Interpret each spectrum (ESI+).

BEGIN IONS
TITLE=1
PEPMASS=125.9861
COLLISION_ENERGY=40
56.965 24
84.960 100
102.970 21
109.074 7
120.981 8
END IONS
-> Probably not a sample metabolite as such: calcium adduct ion, CaC3H4NO2+. Retention 6.2 min.

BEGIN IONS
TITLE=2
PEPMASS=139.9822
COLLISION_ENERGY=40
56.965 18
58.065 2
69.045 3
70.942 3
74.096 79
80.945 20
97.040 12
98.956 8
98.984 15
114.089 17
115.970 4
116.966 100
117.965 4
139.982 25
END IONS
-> Likely inorganic or metal-containing ion. The spectrum may be mixed. Retention 6.2 min.

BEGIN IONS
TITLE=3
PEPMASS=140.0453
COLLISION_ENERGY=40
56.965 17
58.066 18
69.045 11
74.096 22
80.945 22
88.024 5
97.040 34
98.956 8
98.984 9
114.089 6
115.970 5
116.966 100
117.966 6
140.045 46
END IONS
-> Neutral losses: HNCO to 97.040. The spectrum may be mixed. Retention 6.0 min.

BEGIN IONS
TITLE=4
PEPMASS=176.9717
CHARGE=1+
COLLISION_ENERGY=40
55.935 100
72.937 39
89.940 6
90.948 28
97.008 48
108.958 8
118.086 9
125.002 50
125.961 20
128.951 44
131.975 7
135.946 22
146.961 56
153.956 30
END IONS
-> Likely inorganic or metal-containing ion. Retention 6.1 min.

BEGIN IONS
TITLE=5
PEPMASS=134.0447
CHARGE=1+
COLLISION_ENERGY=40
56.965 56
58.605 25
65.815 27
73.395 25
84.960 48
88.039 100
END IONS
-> Tentatively Aspartic acid, NC(CC(=O)O)C(=O)O (C4H7NO4, [M+H]+). Much of the strong signal is not assigned to this ion. Retention 6.2 min.

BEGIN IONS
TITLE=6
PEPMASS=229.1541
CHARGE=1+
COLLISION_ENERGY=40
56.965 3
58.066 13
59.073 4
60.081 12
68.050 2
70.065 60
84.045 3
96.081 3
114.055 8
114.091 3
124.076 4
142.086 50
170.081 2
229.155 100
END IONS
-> Tentatively Tmap, CC(C(=O)N1CCCC1C(=O)[O-])[N+](C)(C)C (C11H21N2O3, [M]+). Class: Carboxylic acids and derivatives. Retention 6.0 min.
Possible structures for C11H20N2O3 [M]+ (probability): Tmap, CC(C(=O)N1CCCC1C(=O)[O-])[N+](C)(C)C: 69%; something else: 31%
Annotated peaks: m/z 58.066 C3H8N+; m/z 60.081 C3H10N+; m/z 70.065 C4H8N+; m/z 84.045 C4H6NO+; m/z 96.081 C6H10N+; m/z 114.055 C5H8NO2+; m/z 114.091 C6H12NO+; m/z 124.076 C7H10NO+; m/z 142.086 C7H12NO2+; m/z 229.155 precursor

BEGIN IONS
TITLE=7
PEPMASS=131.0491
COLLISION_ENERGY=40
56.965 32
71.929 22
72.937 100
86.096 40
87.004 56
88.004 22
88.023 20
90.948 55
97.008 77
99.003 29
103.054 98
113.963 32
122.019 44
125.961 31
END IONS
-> Neutral losses: CO to 103.054. The spectrum may be mixed. Retention 6.3 min.

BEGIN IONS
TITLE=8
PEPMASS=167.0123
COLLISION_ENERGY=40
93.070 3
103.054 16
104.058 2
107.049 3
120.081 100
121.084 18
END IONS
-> Probably not a sample metabolite as such: calcium adduct ion, CaC5H7N2O2+. A better scan would help confirm this. The spectrum may be mixed. Retention 6.2 min.

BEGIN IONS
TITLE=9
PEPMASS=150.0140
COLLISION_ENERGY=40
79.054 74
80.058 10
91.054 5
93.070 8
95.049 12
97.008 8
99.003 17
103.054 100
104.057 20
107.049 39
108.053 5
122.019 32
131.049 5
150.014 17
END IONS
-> Neutral losses: CO to 122.019. Retention 6.2 min.

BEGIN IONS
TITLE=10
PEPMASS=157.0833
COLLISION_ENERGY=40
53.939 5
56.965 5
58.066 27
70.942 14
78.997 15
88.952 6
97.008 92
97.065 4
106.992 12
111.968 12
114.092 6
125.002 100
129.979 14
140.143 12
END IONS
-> Tentative composition C6H14NaO3+. This ion alone may not settle the call. Much of the strong signal is not assigned to this ion. Retention 6.1 min.

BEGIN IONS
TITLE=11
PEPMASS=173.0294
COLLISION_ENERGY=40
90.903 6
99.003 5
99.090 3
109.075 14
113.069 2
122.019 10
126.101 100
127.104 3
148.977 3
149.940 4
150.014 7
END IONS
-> Likely inorganic or metal-containing ion. A better scan would help confirm this. The spectrum may be mixed. Retention 6.3 min.

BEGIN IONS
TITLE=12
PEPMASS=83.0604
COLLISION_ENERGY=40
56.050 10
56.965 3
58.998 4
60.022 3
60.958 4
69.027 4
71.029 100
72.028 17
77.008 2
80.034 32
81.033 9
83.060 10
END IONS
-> Tentative composition C4H7N2+. A better scan would help confirm this. Much of the strong signal is not assigned to this ion. Retention 6.0 min.

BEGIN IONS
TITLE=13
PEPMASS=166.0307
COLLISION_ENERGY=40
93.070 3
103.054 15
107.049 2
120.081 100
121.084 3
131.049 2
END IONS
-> Unknown. The spectrum may be mixed. Retention 6.3 min.

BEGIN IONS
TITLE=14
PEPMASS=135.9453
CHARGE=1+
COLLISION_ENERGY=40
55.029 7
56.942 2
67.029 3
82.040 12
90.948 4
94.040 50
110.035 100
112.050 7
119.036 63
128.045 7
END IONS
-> No annotation. The spectrum may be mixed. Retention 6.1 min.

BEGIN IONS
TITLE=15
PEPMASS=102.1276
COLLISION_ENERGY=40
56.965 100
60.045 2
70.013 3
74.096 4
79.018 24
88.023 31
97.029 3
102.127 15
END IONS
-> Tentative composition C6H16N+. The call may need more than this one scan. Much of the strong signal is not assigned to this ion. The spectrum may be mixed. Retention 6.2 min.

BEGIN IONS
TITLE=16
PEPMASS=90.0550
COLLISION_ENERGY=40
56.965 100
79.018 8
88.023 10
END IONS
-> Tentative composition C3H8NO2+. Much of the strong signal is not assigned to this ion. The spectrum may be mixed. Retention 6.1 min.

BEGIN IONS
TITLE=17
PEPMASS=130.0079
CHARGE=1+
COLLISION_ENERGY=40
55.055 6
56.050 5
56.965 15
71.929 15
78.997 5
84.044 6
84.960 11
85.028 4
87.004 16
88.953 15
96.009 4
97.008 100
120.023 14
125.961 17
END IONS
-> Not annotated. Retention 6.0 min.

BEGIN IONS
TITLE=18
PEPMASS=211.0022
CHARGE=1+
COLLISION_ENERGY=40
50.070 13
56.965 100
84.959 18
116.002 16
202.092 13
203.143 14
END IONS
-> Likely inorganic or metal-containing ion. A better scan would help confirm this. Retention 6.0 min.

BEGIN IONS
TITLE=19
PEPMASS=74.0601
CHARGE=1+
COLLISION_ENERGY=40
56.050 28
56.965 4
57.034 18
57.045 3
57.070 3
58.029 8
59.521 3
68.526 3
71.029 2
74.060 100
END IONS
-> C3H8NO+; most likely C3H7NO as [M+H]+. No structure assigned. Retention 6.1 min.
Possible structures for C3H7NO [M+H]+ (probability): Aminoacetone, CC(=O)CN: 24%; Acetone oxime, CC(C)=NO: 6%; N-Methylacetamide, CNC(C)=O: 3%; 3-Aminopropanal, NCCC=O: 3%; something else: 64%
Annotated peaks: m/z 56.050 C3H6N+; m/z 57.034 C3H5O+; m/z 58.029 C2H4NO+; m/z 74.060 precursor

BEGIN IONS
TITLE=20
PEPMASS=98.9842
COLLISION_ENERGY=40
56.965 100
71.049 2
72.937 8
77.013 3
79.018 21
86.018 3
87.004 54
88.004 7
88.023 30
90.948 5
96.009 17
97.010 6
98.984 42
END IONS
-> Tentative composition C2H4KO2+. Much of the strong signal is not assigned to this ion. The spectrum may be mixed. Retention 6.2 min.

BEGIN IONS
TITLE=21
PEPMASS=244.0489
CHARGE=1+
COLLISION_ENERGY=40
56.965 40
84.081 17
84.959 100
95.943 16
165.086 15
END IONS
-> Likely inorganic or metal-containing ion. Retention 6.0 min.

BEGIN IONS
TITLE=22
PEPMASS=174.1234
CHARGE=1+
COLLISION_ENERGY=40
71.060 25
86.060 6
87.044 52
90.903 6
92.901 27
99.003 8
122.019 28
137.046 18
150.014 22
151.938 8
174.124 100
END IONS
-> Tentative composition C7H16N3O2+. Retention 6.1 min.

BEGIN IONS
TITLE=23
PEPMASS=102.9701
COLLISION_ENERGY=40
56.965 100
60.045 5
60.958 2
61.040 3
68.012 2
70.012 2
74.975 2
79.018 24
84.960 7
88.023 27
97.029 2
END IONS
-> Neutral losses: CH2O2 to 56.965. The spectrum may be mixed. Retention 6.0 min.

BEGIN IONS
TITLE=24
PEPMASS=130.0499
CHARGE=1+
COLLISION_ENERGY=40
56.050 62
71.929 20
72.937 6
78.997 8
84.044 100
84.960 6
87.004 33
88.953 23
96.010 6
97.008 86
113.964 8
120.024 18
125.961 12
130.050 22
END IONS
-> Ion formula C5H8NO3+; adduct and structure open. May be an in-source fragment. Much of the strong signal is not assigned to this ion. The spectrum may be mixed. Retention 6.1 min.

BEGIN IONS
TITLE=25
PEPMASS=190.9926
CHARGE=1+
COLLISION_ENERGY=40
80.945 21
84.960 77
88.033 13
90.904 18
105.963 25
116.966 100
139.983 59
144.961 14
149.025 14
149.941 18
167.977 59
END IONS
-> Likely inorganic or metal-containing ion. Retention 6.2 min.

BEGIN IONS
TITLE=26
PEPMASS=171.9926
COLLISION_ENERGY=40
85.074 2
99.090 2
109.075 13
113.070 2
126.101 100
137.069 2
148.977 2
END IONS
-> Likely inorganic or metal-containing ion. A better scan would help confirm this. The spectrum may be mixed. Retention 6.3 min.

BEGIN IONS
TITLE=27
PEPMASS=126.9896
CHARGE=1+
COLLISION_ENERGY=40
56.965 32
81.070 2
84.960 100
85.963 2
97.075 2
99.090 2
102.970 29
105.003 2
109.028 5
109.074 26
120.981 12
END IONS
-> Likely inorganic or metal-containing ion. The spectrum may be mixed. Retention 6.2 min.

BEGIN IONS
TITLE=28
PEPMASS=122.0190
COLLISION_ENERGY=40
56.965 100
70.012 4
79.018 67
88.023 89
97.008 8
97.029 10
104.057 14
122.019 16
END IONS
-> No annotation. Retention 6.3 min.

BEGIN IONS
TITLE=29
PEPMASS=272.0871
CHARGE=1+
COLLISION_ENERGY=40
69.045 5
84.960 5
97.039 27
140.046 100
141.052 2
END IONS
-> Likely 5-Formyl-cytidine, Nc1nc(=O)n(C2OC(CO)C(O)C2O)cc1C=O (C10H13N3O6, [M+H]+). Class: Pyrimidine nucleosides. Retention 6.0 min.
Possible structures for C10H13N3O6 [M+H]+ (probability): 5-Formyl-cytidine, Nc1nc(=O)n(C2OC(CO)C(O)C2O)cc1C=O: 78%; something else: 22%
Annotated peaks: m/z 69.045 C3H5N2+; m/z 97.039 C4H5N2O+; m/z 140.046 C5H6N3O2+ (*n1cc(C=O)c(N)nc1=O)

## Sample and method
Organism or sample type: Canis lupus familiaris
Acquired on: Thermo Q Exactive Orbitrap
Sample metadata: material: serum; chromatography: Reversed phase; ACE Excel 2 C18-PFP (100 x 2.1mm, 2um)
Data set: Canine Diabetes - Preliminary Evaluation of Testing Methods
